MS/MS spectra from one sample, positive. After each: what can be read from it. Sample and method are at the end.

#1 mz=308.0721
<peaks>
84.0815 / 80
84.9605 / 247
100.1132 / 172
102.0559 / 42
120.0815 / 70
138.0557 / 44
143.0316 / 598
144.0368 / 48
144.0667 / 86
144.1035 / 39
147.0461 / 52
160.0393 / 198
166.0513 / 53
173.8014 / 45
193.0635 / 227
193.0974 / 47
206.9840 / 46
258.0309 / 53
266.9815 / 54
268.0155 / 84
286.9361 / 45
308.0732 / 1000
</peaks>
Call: Fragments with one fitting formula: 138.0557 C7H8NO2+, 120.0815 C8H10N+, 84.0815 C5H10N+. Formula: undetermined. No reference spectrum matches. Observed at 1.3 min.

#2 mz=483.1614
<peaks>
75.0442 / 192 C3H7O2+
110.0601 / 170 C6H8NO+
138.0549 / 1000 C7H8NO2+
152.0706 / 221 C8H10NO2+
166.0499 / 278 C8H8NO3+
196.0604 / 563 C9H10NO4+
203.0698 / 170 C12H11O3+
208.0604 / 130 C10H10NO4+
224.0554 / 216 C10H10NO5+
230.0810 / 266 C13H12NO3+
238.0708 / 355 C11H12NO5+
258.0757 / 580 C14H12NO4+
259.0809 / 104
271.0707 / 191 C14H11N2O4+
275.1021 / 107 C14H15N2O4+
285.0865 / 129 C15H13N2O4+
290.1017 / 237 C15H16NO5+
299.0658 / 147
313.0805 / 139 C13H15NO8+•
327.0603 / 167
359.0870 / 190
405.0913 / 115 C18H17N2O9+
</peaks>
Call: Tentative composition C21H27N2O11+. Confidence 0.62. Observed at 1.3 min.

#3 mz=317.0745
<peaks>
84.0815 / 56 C5H10N+
84.9602 / 117
86.0974 / 160
99.0451 / 41
116.0717 / 177
152.0318 / 491 C5H7NNaO3+
159.0675 / 190 C10H9NO+•
160.0374 / 382 C7H7NNaO2+
173.1299 / 104
176.0924 / 232
188.0342 / 40 C10H6NO3+
201.1252 / 48
206.9304 / 42
216.1231 / 663
217.1293 / 178
244.0612 / 44 C13H10NO4+
252.0210 / 126
285.0476 / 1000 C12H10N2NaO5+
286.0559 / 183 C12H11N2NaO5+•
289.0844 / 151
299.0663 / 131
317.0745 / 632 C13H14N2NaO6+ (precursor)
</peaks>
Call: Tentative composition C13H14N2NaO6+. This ion alone may not settle the call. Confidence 0.54. Observed at 1.3 min.

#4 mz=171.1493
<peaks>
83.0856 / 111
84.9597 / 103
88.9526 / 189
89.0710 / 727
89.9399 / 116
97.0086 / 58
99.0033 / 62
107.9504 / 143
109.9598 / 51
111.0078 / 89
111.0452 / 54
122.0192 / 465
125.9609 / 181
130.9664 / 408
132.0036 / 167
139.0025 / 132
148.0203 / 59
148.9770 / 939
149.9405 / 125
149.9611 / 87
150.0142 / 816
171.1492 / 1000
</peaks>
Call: Tentative composition C9H19N2O+. A better scan would help confirm this. Some main peaks are unassigned, so the spectrum may be mixed. Observed at 1.3 min.

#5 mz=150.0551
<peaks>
94.0652 / 15 C6H8N+
95.0491 / 18 C6H7O+
97.0088 / 6
99.0032 / 30
100.0243 / 24
105.0033 / 12
105.0336 / 10 C7H5O+
105.9630 / 10
107.0502 / 9
107.9609 / 7
108.0456 / 6
118.0363 / 6
122.0192 / 102
122.0600 / 96 C7H8NO+
123.0635 / 8
128.0192 / 42
132.0036 / 18
132.0444 / 38 C8H6NO+
133.0284 / 70 C8H5O2+
134.0335 / 7
146.0300 / 8
150.0550 / 1000 C8H8NO2+ (precursor)
</peaks>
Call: Tentative composition C8H8NO2+. May be an in-source fragment. Confidence 0.81. Observed at 1.3 min.

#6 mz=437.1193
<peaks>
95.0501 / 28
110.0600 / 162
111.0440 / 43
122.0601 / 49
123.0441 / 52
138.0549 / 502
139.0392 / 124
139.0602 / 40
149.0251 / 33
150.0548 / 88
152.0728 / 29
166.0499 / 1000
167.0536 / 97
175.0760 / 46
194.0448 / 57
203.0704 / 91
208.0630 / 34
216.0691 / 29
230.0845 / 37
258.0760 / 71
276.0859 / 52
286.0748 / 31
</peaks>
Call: Tentative formulas, best first: C19H21N2O10+, score 0.58. If right, neutral C19H20N2O10, [M+H]+. Under C19H21N2O10+: fragments: 276.0859 C14H14NO5+, 258.0760 C14H12NO4+, 203.0704 C12H11O3+, 194.0448 C9H8NO4+, 175.0760 C11H11O2+, 166.0499 C8H8NO3+, 150.0548 C8H8NO2+, 139.0392 C7H7O3+, 138.0549 C7H8NO2+, 123.0441 C7H7O2+, 122.0601 C7H8NO+, 111.0440 C6H7O2+, 110.0600 C6H8NO+. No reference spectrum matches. Observed at 1.3 min.

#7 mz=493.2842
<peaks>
84.0817 / 85 C5H10N+
98.0974 / 81
100.0764 / 25 C5H10NO+
112.1133 / 75
124.0882 / 27
129.1399 / 53
155.1180 / 161 C8H15N2O+
214.1931 / 29
229.2057 / 76
247.0792 / 82
251.0705 / 207 C16H11O3+
252.0774 / 32 C14H10N3O2+
265.0856 / 261 C17H13O3+
266.0912 / 46
291.0690 / 29
348.1300 / 67
419.2012 / 28
450.2475 / 61
464.2540 / 237 C27H34N3O4+
465.2624 / 55 C27H35N3O4+•
476.2603 / 28
493.2811 / 1000 C28H37N4O4+ (precursor)
</peaks>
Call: C28H37N4O4+; most likely C28H36N4O4 as [M+H]+. No structure assigned. Confidence 0.71. Observed at 1.3 min.
Candidates for C28H36N4O4 [M+H]+, with the chance of each: O=C1C2c3cc(ccc3OC2c2ccc(O)cc2)C2CC(O)=NCCCN1CCCCNCCCN2 (0.35); O=C1CC2NCCCNCCCCN(CCCN1)C(=O)C=Cc1ccc(O)c(c1)Oc1ccc2cc1 (0.06); O=C1CC2NCCCNCCCCN(CCCN1)C(=O)C1c3c(cccc32)OC1c1ccc(O)cc1 (0.05); other (0.54)

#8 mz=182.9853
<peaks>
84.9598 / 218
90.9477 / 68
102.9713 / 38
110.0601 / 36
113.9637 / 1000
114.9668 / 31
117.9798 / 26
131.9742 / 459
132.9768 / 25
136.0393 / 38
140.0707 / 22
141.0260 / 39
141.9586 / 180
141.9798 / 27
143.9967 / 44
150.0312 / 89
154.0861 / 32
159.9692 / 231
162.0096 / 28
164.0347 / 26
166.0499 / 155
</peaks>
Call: Reads as inorganic or metal-containing ion. Confidence 0.80. Observed at 1.3 min.

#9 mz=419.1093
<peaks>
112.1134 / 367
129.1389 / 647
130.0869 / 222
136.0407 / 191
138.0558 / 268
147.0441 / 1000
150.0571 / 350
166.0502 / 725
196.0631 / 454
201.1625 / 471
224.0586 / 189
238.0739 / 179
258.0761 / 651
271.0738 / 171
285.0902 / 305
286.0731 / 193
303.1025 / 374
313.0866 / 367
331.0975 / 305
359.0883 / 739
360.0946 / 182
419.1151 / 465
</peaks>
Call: Probably not a sample metabolite as such: calcium adduct ion, CaC16H24N2O7Na+. Confidence 0.59. Observed at 1.3 min.

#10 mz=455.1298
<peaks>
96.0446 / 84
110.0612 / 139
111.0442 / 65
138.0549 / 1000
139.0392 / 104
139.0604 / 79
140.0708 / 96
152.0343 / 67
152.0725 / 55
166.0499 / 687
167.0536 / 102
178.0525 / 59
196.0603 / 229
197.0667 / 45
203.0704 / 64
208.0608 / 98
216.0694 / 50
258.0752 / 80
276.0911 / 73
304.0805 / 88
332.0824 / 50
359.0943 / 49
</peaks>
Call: Fragments with one fitting formula: 140.0708 C7H10NO2+, 139.0392 C7H7O3+, 138.0549 C7H8NO2+, 111.0442 C6H7O2+, 96.0446 C5H6NO+. Formula: undetermined. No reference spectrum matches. Observed at 1.3 min.

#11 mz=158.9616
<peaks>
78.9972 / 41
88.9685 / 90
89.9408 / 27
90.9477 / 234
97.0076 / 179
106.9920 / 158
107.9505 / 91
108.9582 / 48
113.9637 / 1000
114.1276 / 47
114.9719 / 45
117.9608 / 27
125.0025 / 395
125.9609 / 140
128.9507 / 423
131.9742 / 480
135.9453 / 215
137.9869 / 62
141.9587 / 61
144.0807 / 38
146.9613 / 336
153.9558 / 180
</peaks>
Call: Reads as inorganic or metal-containing ion. Confidence 0.80. Observed at 1.3 min.

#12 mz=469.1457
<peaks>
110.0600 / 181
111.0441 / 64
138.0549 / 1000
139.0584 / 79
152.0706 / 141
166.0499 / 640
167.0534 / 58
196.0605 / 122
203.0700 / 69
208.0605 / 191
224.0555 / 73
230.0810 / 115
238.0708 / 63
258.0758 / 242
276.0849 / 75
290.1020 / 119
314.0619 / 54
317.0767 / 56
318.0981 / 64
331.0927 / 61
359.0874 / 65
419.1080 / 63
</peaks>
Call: Tentative formulas, best first: C20H25N2O11+, score 0.51. If right, neutral C20H24N2O11, [M+H]+. Under C20H25N2O11+: peaks explained: 419.1080 C19H19N2O9+, 359.0874 C17H15N2O7+, 331.0927 C16H15N2O6+, 318.0981 C16H16NO6+, 317.0767 C15H13N2O6+, 290.1020 C15H16NO5+, 258.0758 C14H12NO4+, 238.0708 C11H12NO5+, 230.0810 C13H12NO3+, 224.0555 C10H10NO5+, 208.0605 C10H10NO4+, 203.0700 C12H11O3+, 196.0605 C9H10NO4+, 166.0499 C8H8NO3+, 152.0706 C8H10NO2+, 138.0549 C7H8NO2+, 111.0441 C6H7O2+, 110.0600 C6H8NO+. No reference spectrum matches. Observed at 1.4 min.

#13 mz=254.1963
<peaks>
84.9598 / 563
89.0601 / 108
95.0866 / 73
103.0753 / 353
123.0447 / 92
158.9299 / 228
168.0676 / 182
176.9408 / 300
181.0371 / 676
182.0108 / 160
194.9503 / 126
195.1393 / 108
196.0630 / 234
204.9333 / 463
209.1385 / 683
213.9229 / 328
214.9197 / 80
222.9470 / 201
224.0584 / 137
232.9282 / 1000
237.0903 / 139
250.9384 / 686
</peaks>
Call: Tentative composition C11H28NO5+. A better scan would help confirm this. Some main peaks are unassigned, so the spectrum may be mixed. Observed at 1.4 min.

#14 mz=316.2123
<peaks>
84.0808 / 65 C5H10N+
84.9602 / 36
85.0656 / 59 C5H9O+
86.0965 / 132 C5H12N+
99.0451 / 45
102.0924 / 49
115.0405 / 46
116.0720 / 44
123.1181 / 47
152.0320 / 122
157.0984 / 28
159.0651 / 238 C7H11O4+
173.1307 / 43
176.0918 / 236 C7H14NO4+
199.1835 / 62
201.1262 / 46
216.1231 / 947 C10H18NO4+
217.1268 / 134
229.1580 / 40
285.0520 / 39
316.2116 / 1000 C16H30NO5+ (precursor)
</peaks>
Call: Tentative composition C16H30NO5+. A better scan would help confirm this. Confidence 0.72. Observed at 1.4 min.

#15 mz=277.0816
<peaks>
84.9604 / 39
85.0285 / 224 C4H5O2+
86.0972 / 41
87.0447 / 20
102.0550 / 198 C4H8NO2+
110.0610 / 53
132.1034 / 39
138.0548 / 133 C7H8NO2+
148.0505 / 128
149.0243 / 28
166.0499 / 1000 C8H8NO3+
167.0532 / 125
213.9257 / 48
233.0954 / 55
277.0814 / 764 C13H13N2O5+ (precursor)
</peaks>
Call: Tentative composition C13H13N2O5+. This ion alone may not settle the call. Confidence 0.54. Observed at 1.4 min.

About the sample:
Species: Zea mays
Mass spectrometer: Q-Exactive
Preparation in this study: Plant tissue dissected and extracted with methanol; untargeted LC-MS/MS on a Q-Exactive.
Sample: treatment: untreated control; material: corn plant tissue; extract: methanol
Project: Corn-Bacillus Interaction V
